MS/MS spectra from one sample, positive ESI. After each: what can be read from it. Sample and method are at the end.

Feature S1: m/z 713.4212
strong (>30%): 123.1168 [C9H15+] 216.1231 [C10H18NO4+] 298.2012 [C16H28NO4+] 713.4211 [C36H61N2O12+ precursor]
medium (5-30%): 81.0699 [C6H9+] 84.0808 [C5H10N+] 102.0914 [C5H12NO+] 115.0390 [C5H7O3+] 159.0652 [C7H11O4+] 166.1590 [C11H20N+] 202.1075 [C9H16NO4+] 217.1264 242.1386 [C12H20NO4+] 285.1808 [C14H25N2O4+] 499.3015 [C25H43N2O8+]
weak (<5%): 99.0441 299.2045
Assignment: Tentative composition C36H61N2O12+. Retention 206 s.

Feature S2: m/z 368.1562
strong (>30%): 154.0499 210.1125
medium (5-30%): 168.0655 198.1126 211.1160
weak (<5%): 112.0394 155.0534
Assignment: Fragments with one fitting formula: 168.0655 C8H10NO3+, 154.0499 C7H8NO3+. Retention 209 s.

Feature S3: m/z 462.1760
strong (>30%): 184.0969 [C9H14NO3+] 217.0859 [C13H13O3+] 261.0758 [C14H13O5+]
medium (5-30%): 139.0753 [C8H11O2+] 167.0703 [C9H11O3+] 202.1803 233.0808 [C13H13O4+] 235.0966 [C13H15O4+] 243.0652 [C14H11O4+] 262.0793
weak (<5%): 125.0597 185.1003 215.0703
Assignment: C23H28NO9+; most likely C23H27NO9 as [M+H]+. No structure assigned. Retention 208 s.

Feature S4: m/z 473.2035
strong (>30%): 120.0809 [C8H10N+] 139.0728 231.1132 [C13H15N2O2+] 299.1389 [C17H19N2O3+] 427.1974 [C22H27N4O5+ (loss of CH2O2)]
medium (5-30%): 70.0289 [C3H4NO+] 84.0445 [C4H6NO+] 100.0760 [C5H10NO+] 136.0757 [C8H10NO+] 151.0729 172.0759 [C11H10NO+] 180.0659 [C9H10NO3+] 186.0917 [C12H12NO+] 197.0925 [C9H13N2O3+] 215.1026 [C9H15N2O4+] 273.0753 [C15H13O5+] 306.1665 390.1763 428.2014 432.0959 455.1905 473.1977 [C23H29N4O7+ precursor]
Assignment: C23H29N4O7+; most likely C23H28N4O7 as [M+H]+. No structure assigned. Retention 203 s.

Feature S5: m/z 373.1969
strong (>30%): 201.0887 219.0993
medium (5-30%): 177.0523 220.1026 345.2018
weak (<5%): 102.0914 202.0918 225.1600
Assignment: The ion is C17H29N2O7+. This scan alone may not settle the call. Retention 206 s.

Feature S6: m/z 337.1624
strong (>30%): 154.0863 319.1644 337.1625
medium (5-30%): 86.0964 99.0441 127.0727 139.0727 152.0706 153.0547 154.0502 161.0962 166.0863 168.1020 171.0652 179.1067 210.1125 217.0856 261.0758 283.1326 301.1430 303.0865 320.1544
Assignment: Fragments with one fitting formula: 171.0652 C8H11O4+, 154.0863 C8H12NO2+, 153.0547 C8H9O3+, 152.0706 C8H10NO2+, 99.0441 C5H7O2+, 86.0964 C5H12N+. Retention 205 s.

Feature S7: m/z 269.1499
strong (>30%): 269.1508 [C13H21N2O4+ precursor]
medium (5-30%): 81.0700 [C6H9+] 123.1169 [C9H15+] 136.0620 138.1279 [C9H16N+] 163.0732 177.0891 178.1228 [C11H16NO+ (loss of C2H5NO3)] 180.1019 [C10H14NO2+ (loss of C3H7NO2)] 194.0812 [C10H12NO3+ (loss of C3H9NO)] 198.1127 [C10H16NO3+ (loss of C3H5NO)] 205.1224 223.1447 [C12H19N2O2+ (loss of CH2O2)] 224.1282 [C12H18NO3+ (loss of CH3NO)] 228.0609 233.1169 241.1547 [C12H21N2O3+ (loss of CO)] 246.0717 252.1243
weak (<5%): 120.0576 [C8H8O+•] 156.0655 [C7H10NO3+] 222.1110
Assignment: Tentative composition C13H21N2O4+. This scan alone may not settle the call. Retention 202 s.

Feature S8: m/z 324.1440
strong (>30%): 219.0653 [C12H11O4+] 243.0654 [C14H11O4+ (loss of C2H11NO2)] 261.0760 [C14H13O5+ (loss of C2H9NO)] 263.0553
medium (5-30%): 191.0703 [C11H11O3+] 213.0547 [C13H9O3+] 215.0703 [C13H11O3+] 217.0860 [C13H13O3+] 220.0687 231.0653 [C13H11O4+ (loss of C3H11NO2)] 233.0694 [C12H11NO4+•] 244.0688 245.0448 259.0532 262.0794 264.0585 269.0446 270.0479 276.9957 283.0578 305.0604 306.0661
Assignment: Tentative composition C16H22NO6+. Retention 209 s.

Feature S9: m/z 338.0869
strong (>30%): 231.0652 [C13H11O4+] 303.0499 [C15H11O7+ (loss of H2O + NH3)]
medium (5-30%): 211.1117 257.0446 [C14H9O5+ (loss of CH7NO3)] 259.0604 [C14H11O5+ (loss of CH5NO3)] 277.0707 [C14H13O6+ (loss of CH3NO2)] 304.0533
weak (<5%): 179.1066 229.1224 319.1547
Assignment: Tentatively alternarian acid, COc1cc(O)c(C(=O)O)c(-c2c(C)cc(C(=O)O)oc2=O)c1 or a related isomer (C15H12O8, [M+NH4]+). Retention 210 s.
Possible structures for C15H12O8 [M+NH4]+ (probability): 0.41 alternarian acid, COc1cc(O)c(C(=O)O)c(-c2c(C)cc(C(=O)O)oc2=O)c1; 0.06 COc1cc(O)cc(-c2c(C)cc(C(=O)O)oc2=O)c1C(=O)O; 0.05 COc1cc(O)c2c(=O)oc(C(=O)O)c(C(C)=CC(=O)O)c2c1; 0.03 COc1cc(O)c(C(=O)O)c(-c2c(C)cc(=O)oc2C(=O)O)c1; 0.45 other

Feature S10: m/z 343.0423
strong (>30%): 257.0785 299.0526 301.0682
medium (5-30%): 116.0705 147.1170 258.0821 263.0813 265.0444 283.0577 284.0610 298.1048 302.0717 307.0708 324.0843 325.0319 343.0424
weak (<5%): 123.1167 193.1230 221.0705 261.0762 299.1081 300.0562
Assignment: C15H12NaO8+; most likely C15H12O8 as [M+Na]+. No structure assigned. Some main peaks are unassigned, so the spectrum may be mixed. Retention 210 s.

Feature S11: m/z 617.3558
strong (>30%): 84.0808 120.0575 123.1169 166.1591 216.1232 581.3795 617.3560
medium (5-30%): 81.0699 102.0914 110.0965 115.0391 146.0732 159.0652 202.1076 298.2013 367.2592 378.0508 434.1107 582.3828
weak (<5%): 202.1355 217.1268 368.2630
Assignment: Precursor loses HCl to 581.3795. Fragments with one fitting formula: 166.1591 C11H20N+, 159.0652 C7H11O4+, 123.1169 C9H15+, 115.0391 C5H7O3+, 110.0965 C7H12N+, 102.0914 C5H12NO+, 84.0808 C5H10N+, 81.0699 C6H9+. Retention 203 s.

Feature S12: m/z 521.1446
strong (>30%): 243.0653 [C14H11O4+] 261.0758 [C14H13O5+]
medium (5-30%): 215.0703 [C13H11O3+] 217.0860 [C13H13O3+] 231.0654 [C13H11O4+] 233.0809 [C13H13O4+] 244.0694 245.0808 [C14H13O4+] 259.0602 [C14H11O5+] 485.1235 [C28H21O8+ (loss of 2 H2O)] 503.1343 [C28H23O9+ (loss of H2O)]
weak (<5%): 187.0755 [C12H11O2+] 203.0703 262.0794 457.1281 [C27H21O7+ (loss of CH2O2 + H2O)] 459.1451 521.1437 [C28H25O10+ precursor]
Assignment: Tentative composition C28H25O10+. Retention 209 s.

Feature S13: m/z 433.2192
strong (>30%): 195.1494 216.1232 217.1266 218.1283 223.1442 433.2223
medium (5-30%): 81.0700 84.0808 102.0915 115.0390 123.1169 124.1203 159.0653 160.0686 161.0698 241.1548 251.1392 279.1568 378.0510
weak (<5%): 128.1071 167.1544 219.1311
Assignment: Fragments with one fitting formula: 167.1544 C10H19N2+, 159.0653 C7H11O4+, 128.1071 C7H14NO+, 123.1169 C9H15+, 115.0390 C5H7O3+, 102.0915 C5H12NO+, 84.0808 C5H10N+, 81.0700 C6H9+. Retention 200 s.

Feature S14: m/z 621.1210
strong (>30%): 257.0785 [C13H14NaO4+] 301.0682 [C14H14NaO6+]
medium (5-30%): 283.0577 [C14H12NaO5+] 299.0526 [C14H12NaO6+] 302.0716 343.0423 [C15H12NaO8+]
weak (<5%): 258.0819 325.0318
Assignment: Tentative composition C29H26NaO14+. This ion alone may not settle the call. Retention 210 s.

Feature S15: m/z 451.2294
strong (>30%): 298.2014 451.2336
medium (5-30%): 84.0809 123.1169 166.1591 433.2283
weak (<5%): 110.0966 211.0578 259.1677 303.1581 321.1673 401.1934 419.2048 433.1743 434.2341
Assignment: Fragments with one fitting formula: 166.1591 C11H20N+, 123.1169 C9H15+, 84.0809 C5H10N+. Retention 200 s.

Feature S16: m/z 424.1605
strong (>30%): 86.0965
medium (5-30%): 292.1240 320.1199 338.1314 362.1241 [C18H20NO7+ (loss of C2H6O2)] 405.1711
weak (<5%): 69.0700 [C5H9+] 87.0998 233.0079 316.1246
Assignment: The ion is C20H26NO9+. This scan alone may not settle the call. Retention 201 s.

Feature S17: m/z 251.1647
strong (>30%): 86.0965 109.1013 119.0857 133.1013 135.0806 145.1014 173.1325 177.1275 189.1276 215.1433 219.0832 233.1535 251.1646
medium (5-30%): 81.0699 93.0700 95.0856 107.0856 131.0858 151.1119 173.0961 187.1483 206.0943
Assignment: Precursor loses H2O to 233.1535, 2 H2O to 215.1433, CH2O2 + H2O to 187.1483. Fragments with one fitting formula: 173.1325 C13H17+, 151.1119 C10H15O+, 145.1014 C11H13+, 135.0806 C9H11O+, 133.1013 C10H13+, 131.0858 C10H11+, 119.0857 C9H11+, 109.1013 C8H13+, 107.0856 C8H11+, 95.0856 C7H11+, 93.0700 C7H9+, 86.0965 C5H12N+, 81.0699 C6H9+. Retention 201 s.

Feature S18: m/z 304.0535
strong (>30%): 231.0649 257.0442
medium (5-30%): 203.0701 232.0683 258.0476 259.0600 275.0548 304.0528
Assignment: Tentative composition C15H11O7+. What was isolated is the M+1 isotope of that ion. Retention 209 s.

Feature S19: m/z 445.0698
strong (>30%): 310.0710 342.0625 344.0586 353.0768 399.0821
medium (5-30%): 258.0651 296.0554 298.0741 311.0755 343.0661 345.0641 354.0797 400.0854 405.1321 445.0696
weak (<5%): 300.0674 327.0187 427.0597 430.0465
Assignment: Formula candidates: C20H17N2O8S+ (84% of fragment height). If right, neutral C20H16N2O8S, [M+H]+. Assuming C20H17N2O8S+: fragments: 399.0821 C19H15N2O8+, 353.0768 C18H13N2O6+, 344.0586 C17H14NO5S+, 310.0710 C17H12NO5+, 296.0554 C16H10NO5+. Retention 205 s.

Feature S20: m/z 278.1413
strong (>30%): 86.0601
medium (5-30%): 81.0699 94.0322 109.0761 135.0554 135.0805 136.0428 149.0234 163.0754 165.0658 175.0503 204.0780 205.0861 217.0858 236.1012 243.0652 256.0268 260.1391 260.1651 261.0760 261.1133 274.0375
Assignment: Fragments with one fitting formula: 109.0761 C6H9N2+, 86.0601 C4H8NO+, 81.0699 C6H9+. Retention 202 s.

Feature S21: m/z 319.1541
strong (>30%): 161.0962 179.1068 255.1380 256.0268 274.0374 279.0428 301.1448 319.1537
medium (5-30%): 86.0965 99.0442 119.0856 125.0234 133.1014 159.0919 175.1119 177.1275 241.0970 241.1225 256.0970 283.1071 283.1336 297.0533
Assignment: Precursor loses 2 H2O to 283.1336, CH2O2 + H2O to 255.1380. Fragments with one fitting formula: 159.0919 C10H11N2+, 133.1014 C10H13+, 125.0234 C6H5O3+, 119.0856 C9H11+, 99.0442 C5H7O2+, 86.0965 C5H12N+. Retention 201 s.

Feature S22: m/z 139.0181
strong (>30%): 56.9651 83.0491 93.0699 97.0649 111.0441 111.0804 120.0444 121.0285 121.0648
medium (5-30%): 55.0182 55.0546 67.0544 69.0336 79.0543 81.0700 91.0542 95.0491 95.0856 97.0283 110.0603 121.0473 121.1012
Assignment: No annotation. Retention 205 s.

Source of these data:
Species: Alternaria
Instrument: Q Exactive
Study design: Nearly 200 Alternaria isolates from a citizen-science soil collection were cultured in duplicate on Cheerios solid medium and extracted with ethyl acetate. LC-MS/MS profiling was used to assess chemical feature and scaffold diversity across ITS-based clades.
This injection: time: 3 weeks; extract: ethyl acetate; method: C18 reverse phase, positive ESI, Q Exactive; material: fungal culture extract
Study: Chemical and Genetic Fungal Diversity
Accession: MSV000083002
